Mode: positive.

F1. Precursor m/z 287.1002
81.045 7 C4H5N2+
86.096 4
95.060 3
120.081 3
122.058 3
123.056 100 C6H7N2O+
141.066 5 C6H9N2O2+
151.048 3
152.032 4 C5H7NNaO3+
169.059 3
188.068 4
242.079 3
270.073 14 C13H13NNaO4+ (loss of NH3)
287.100 71 C13H16N2NaO4+ (precursor)
-> [M+Na]+ of C13H16N2O4; a weak lead is Phenylacetylglutamine, NC(=O)CCC(NC(=O)Cc1ccccc1)C(=O)O or something close to it. It comes off at 123 s.
Chance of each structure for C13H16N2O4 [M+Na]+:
- Phenylacetylglutamine, NC(=O)CCC(NC(=O)Cc1ccccc1)C(=O)O 24%
- Phenylacetylisoglutamine, NC(=O)C(CCC(=O)O)NC(=O)Cc1ccccc1 4%
- something else 72%

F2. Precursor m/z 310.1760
59.050 4
84.044 13 C4H6NO+
87.044 6 C4H7O2+
91.054 6 C7H7+
103.039 48 C4H7O3+
103.075 8 C5H11O2+
129.066 15 C5H9N2O2+
130.050 100 C5H8NO3+
131.053 4
136.076 16 C8H10NO+
147.077 12 C5H11N2O3+
247.108 4 C13H15N2O3+ (loss of C2H9NO)
248.092 7
265.118 18 C13H17N2O4+ (loss of C2H7N)
-> Ion C15H24N3O4+, likely [M+NH4]+ of C15H20N2O4; structure open. It comes off at 123 s.
Chance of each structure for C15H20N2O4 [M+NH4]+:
- Phenyl-butyryl-glutamine, NC(=O)CCC(NC(=O)CCCc1ccccc1)C(=O)O 14%
- something else 86%

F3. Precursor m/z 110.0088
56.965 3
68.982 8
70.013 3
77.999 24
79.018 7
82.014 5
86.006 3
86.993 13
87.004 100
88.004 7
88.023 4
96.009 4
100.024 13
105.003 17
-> Probably not a sample metabolite as such: magnesium adduct ion, MgC3H4NO2+. It comes off at 124 s.

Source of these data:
Species: Homo sapiens
MS platform: Q Exactive
Preparation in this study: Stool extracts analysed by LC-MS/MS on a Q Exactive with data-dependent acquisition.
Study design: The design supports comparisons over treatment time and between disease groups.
Clinical group: inflammatory bowel disease
Material: feces
Time: week 0
Data set: Untargeted Metabolomics Samples UCSD
MassIVE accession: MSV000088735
